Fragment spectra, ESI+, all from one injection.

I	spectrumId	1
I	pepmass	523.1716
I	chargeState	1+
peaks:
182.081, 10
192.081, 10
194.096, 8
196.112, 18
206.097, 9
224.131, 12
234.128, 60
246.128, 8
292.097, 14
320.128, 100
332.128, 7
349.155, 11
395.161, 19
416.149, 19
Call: Candidate ion formulas, none certain: C27H27N2O9+ (score 0.08, explains 100%). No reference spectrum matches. Eluted at 10.4 min.

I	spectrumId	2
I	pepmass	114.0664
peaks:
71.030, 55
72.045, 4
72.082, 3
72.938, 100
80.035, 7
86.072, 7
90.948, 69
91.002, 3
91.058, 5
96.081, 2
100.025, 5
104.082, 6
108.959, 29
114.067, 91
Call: Best ion formula, uncertain: C4H8N3O+. The call may need more than this one scan. Much of the strong signal is not assigned to this ion. Eluted at 10.5 min.

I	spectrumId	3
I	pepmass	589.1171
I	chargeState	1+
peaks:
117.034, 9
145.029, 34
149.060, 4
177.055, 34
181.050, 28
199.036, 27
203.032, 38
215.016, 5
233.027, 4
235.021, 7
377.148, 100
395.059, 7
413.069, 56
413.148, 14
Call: Fragments: 413.069 C15H18NaO12+, 203.032 C9H8NaO4+. C25H26NaO15+; most likely C25H26O15 as [M+Na]+. No structure assigned. Likely class: Organooxygen compounds. Eluted at 10.6 min.
Candidates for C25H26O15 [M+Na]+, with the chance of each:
  COc1cc(C=CC(=O)OC(C(=O)O)C(O)C(O)C(OC(=O)c2cc(OC)c(O)c(OC)c2)C(=O)O)ccc1O (in silico) (0.13)
  COc1cc(C=CC(=O)OC(C(O)C(=O)O)C(O)C(OC(=O)c2cc(OC)c(O)c(OC)c2)C(=O)O)ccc1O (in silico) (0.05)
  something else (0.82)

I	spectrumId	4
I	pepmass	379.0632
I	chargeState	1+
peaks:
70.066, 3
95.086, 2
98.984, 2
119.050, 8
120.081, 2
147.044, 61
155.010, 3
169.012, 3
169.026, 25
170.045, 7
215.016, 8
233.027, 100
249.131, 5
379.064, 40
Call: Fragments: 233.027 C6H10NaO8+, 169.026 C9H6NaO2+, 147.044 C9H7O2+. [M+Na]+ of C15H16O10; best candidate, uncertain: Coumaroyl + C6H9O8, O=C(C=Cc1ccc(O)cc1)OC(C(=O)O)C(O)C(O)C(O)C(=O)O. Eluted at 10.6 min.
Candidates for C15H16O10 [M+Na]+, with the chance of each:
  Coumaroyl + C6H9O8, O=C(C=Cc1ccc(O)cc1)OC(C(=O)O)C(O)C(O)C(O)C(=O)O (0.66)
  something else (0.34)

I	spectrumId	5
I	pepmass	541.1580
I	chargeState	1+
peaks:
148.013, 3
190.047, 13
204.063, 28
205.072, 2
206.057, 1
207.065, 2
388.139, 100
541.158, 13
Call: Candidate ion formulas, none certain: C28H26N2NaO8+ (score 0.41, explains 100%). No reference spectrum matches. Eluted at 10.7 min.

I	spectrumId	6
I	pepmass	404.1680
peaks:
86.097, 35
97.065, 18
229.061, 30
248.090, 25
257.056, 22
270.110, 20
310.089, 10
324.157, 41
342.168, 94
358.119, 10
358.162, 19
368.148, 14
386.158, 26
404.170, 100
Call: Mass differences fit H2O to 386.158, 2 H2O to 368.148, CH2O2 to 358.162. Fragments: 342.168 C18H25NNaO4+, 324.157 C18H23NNaO3+, 86.097 C5H12N+. Best ion formula, uncertain: C19H27NNaO7+. Eluted at 10.8 min.

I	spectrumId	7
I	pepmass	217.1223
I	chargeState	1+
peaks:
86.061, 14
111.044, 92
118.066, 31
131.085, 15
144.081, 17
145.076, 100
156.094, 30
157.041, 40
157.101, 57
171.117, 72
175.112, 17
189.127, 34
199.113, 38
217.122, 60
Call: Mass differences fit H2O to 199.113, CO to 189.127, CH2O2 to 171.117, C2H4O2 to 157.101. Fragment formulas: 171.117 C13H15+, 111.044 C6H7O2+. The ion is C14H17O2+. Eluted at 10.9 min.
Candidates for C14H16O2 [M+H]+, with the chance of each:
  Tsugicoline I, Cc1c2c(cc3c1C(=O)OC3)CC(C)(C)C2 (0.06)
  CC1=CC2(C)CC3C=CCC13C(=O)C21CO1 (0.04)
  something else (0.90)

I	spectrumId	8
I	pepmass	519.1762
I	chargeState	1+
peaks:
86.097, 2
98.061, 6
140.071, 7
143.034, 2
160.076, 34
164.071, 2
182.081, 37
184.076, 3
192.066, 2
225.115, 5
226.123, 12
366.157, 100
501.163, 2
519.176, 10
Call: Candidate ion formulas, none certain: C28H27N2O8+ (score 0.69, explains 97%). The first would be C28H26N2O8 as [M+H]+. If C28H27N2O8+: peaks explained: 182.081 C9H12NO3+, 160.076 C10H10NO+. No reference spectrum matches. Eluted at 10.9 min.

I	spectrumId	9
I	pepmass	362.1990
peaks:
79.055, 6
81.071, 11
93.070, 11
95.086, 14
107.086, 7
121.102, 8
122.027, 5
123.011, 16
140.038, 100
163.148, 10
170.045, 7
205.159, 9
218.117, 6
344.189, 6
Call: Candidate ion formulas, none certain: C17H32NO5S+ (score 0.88, explains 90%). The first would be C17H31NO5S as [M+H]+. If C17H32NO5S+: peaks explained: 140.038 C3H10NO3S+, 123.011 C3H7O3S+. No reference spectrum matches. Eluted at 10.9 min.

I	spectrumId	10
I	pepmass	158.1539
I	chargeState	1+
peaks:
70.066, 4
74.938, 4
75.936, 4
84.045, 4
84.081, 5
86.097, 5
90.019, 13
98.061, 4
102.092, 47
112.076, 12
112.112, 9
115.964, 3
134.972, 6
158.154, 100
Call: Mass differences fit C2H6O to 112.112, C4H8 to 102.092. Main product ions: 112.112 C7H14N+, 102.092 C5H12NO+, 86.097 C5H12N+, 84.081 C5H10N+, 70.066 C4H8N+. C9H20NO+; most likely C9H19NO as [M+H]+. No structure assigned. Eluted at 11.1 min.

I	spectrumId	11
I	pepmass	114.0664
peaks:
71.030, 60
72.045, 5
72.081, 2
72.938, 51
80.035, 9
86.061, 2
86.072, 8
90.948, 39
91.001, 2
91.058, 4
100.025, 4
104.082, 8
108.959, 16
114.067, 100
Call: Mass differences fit CO to 86.072. Best ion formula, uncertain: C4H8N3O+. The call may need more than this one scan. Much of the strong signal is not assigned to this ion. Eluted at 11.1 min.

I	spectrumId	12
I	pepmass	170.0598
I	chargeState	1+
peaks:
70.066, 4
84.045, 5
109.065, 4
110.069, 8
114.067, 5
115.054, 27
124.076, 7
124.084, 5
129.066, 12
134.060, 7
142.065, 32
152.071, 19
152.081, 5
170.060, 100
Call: Mass differences fit CO to 142.065. Main product ions: 142.065 C10H8N+, 115.054 C9H7+. The ion is C11H8NO+. Eluted at 11.1 min.

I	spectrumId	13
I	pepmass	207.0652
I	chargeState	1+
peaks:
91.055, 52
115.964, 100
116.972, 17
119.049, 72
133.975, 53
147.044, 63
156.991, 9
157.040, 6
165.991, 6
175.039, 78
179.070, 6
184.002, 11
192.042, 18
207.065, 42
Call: Mass differences fit CH4O to 175.039, C2H4O2 to 147.044. Fragment formulas: 179.070 C10H11O3+, 175.039 C10H7O3+, 147.044 C9H7O2+, 119.049 C8H7O+, 91.055 C7H7+. The ion is C11H11O4+. Eluted at 11.2 min.

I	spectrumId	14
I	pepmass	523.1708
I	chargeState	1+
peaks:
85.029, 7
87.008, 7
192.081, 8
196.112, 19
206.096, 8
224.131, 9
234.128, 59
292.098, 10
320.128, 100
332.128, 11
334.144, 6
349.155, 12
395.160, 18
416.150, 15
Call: Small ions: 87.008 C3H3O3+, 85.029 C4H5O2+. Candidate ion formulas, none certain: C27H27N2O9+ (score 0.40, explains 100%). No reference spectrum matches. Eluted at 11.3 min.

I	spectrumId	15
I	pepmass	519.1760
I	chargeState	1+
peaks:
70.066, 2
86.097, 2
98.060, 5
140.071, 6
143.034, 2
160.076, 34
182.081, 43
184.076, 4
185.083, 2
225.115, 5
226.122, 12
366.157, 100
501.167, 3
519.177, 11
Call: Candidate ion formulas, none certain: C28H27N2O8+ (score 0.71, explains 100%). The first would be C28H26N2O8 as [M+H]+. If C28H27N2O8+: fragments: 182.081 C9H12NO3+, 160.076 C10H10NO+. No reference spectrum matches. Eluted at 11.3 min.

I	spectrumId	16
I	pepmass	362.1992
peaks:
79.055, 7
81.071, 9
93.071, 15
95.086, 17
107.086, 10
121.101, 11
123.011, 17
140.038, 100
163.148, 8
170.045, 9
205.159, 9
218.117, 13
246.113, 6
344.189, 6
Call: Candidate ion formulas, none certain: C17H32NO5S+ (score 0.52, explains 87%); C19H29N3O2P+ (score 0.12, explains 85%). The first would be C17H31NO5S as [M+H]+. If C17H32NO5S+: fragments: 140.038 C3H10NO3S+, 123.011 C3H7O3S+, 121.101 C9H13+, 107.086 C8H11+, 95.086 C7H11+, 93.071 C7H9+. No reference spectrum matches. Eluted at 11.4 min.

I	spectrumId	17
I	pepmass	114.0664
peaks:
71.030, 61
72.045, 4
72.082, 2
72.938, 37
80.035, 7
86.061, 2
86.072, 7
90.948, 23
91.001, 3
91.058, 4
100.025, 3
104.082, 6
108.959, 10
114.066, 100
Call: Mass differences fit CO to 86.072. Best ion formula, uncertain: C4H8N3O+. The call may need more than this one scan. Much of the strong signal is not assigned to this ion. Eluted at 11.5 min.

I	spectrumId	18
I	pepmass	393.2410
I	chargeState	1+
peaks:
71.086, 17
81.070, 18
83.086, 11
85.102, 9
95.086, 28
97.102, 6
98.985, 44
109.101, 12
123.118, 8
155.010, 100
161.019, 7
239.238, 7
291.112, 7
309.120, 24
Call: Fragment formulas: 155.010 C3H8O5P+, 109.101 C8H13+, 98.985 H4O4P+, 95.086 C7H11+, 81.070 C6H9+, 71.086 C5H11+. The ion is C19H38O6P+. Likely class: Glycerophospholipids. Eluted at 11.5 min.

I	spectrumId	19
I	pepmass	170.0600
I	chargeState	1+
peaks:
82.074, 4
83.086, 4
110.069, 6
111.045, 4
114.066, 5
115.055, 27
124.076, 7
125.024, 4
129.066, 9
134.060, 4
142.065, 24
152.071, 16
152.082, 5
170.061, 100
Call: Mass differences fit CO to 142.065. Fragments: 142.065 C10H8N+, 115.055 C9H7+. The ion is C11H8NO+. Eluted at 11.5 min.

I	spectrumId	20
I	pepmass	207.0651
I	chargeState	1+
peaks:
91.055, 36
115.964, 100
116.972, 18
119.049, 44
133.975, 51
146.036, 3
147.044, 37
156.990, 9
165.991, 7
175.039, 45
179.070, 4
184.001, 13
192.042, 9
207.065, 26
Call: Mass differences fit CH4O to 175.039, C2H4O2 to 147.044. The ion is C11H11O4+. Eluted at 11.6 min.

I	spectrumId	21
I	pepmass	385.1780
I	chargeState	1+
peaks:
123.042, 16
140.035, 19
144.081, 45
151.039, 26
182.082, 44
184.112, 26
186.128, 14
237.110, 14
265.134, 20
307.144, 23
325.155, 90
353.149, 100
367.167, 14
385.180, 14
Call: Small ions: 151.039 C8H7O3+, 144.081 C10H10N+, 140.035 C6H6NO3+. No formula scored well. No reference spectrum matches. Eluted at 11.7 min.

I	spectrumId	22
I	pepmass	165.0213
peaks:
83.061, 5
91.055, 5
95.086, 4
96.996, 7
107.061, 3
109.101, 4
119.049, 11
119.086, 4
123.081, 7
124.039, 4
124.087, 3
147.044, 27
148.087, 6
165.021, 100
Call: No formula scored well. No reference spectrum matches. Eluted at 11.7 min.

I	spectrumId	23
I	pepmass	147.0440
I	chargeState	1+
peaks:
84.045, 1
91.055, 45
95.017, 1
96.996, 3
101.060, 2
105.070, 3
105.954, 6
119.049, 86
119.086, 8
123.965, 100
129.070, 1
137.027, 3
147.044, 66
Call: Mass differences fit CO to 119.049. Assigned ions: 119.049 C8H7O+, 91.055 C7H7+. The ion is C9H7O2+. Eluted at 11.9 min.

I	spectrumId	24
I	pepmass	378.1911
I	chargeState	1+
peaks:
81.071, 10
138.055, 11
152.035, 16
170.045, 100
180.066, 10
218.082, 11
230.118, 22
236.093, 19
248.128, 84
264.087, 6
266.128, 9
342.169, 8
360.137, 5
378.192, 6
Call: Fragments: 248.128 C14H18NO3+, 230.118 C14H16NO2+, 170.045 C7H8NO4+. C20H28NO6+; most likely C20H27NO6 as [M+H]+. No structure assigned. Eluted at 12.0 min.

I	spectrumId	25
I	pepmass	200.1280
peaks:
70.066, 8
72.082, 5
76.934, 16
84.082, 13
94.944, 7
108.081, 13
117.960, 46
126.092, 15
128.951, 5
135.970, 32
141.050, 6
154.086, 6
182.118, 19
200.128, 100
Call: Mass differences fit H2O to 182.118, C2H6O to 154.086. Peaks explained: 182.118 C10H16NO2+, 126.092 C7H12NO+. The ion is C10H18NO3+. Eluted at 12.0 min.

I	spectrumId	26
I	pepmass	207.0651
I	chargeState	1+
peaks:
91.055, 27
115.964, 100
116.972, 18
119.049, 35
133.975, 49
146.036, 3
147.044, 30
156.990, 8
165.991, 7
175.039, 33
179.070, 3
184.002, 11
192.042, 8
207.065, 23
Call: Mass differences fit CH4O to 175.039, C2H4O2 to 147.044. Fragments: 175.039 C10H7O3+, 119.049 C8H7O+. The ion is C11H11O4+. Much of the strong signal is not assigned to this ion. Eluted at 12.0 min.

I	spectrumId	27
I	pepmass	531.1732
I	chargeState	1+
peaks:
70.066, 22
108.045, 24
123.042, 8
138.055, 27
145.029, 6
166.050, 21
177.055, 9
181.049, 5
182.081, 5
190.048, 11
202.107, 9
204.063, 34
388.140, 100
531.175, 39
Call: Small ions: 138.055 C7H8NO2+, 108.045 C6H6NO+, 70.066 C4H8N+. Often a marker: 70.066 (proline immonium); isomers are possible. Candidate ion formulas, none certain: C27H28N2NaO8+ (score 0.18, explains 92%). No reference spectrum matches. Eluted at 12.0 min.

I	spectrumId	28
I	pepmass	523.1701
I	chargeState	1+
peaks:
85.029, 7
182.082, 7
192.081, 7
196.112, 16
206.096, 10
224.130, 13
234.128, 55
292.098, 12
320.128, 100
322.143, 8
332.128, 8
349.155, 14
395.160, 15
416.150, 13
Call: Small ions: 85.029 C4H5O2+. No formula scored well. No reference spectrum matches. Eluted at 12.1 min.

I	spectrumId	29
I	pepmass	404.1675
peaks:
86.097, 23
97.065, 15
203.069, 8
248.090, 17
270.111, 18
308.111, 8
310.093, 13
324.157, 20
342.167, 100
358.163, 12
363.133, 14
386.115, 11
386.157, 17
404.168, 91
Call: Mass differences fit H2O to 386.157, CH2O2 to 358.163. Assigned ions: 342.167 C18H25NNaO4+, 324.157 C18H23NNaO3+, 86.097 C5H12N+. Best ion formula, uncertain: C19H27NNaO7+. Eluted at 12.1 min.

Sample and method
Mass spectrometer: Q Exactive
Run type: blank
Data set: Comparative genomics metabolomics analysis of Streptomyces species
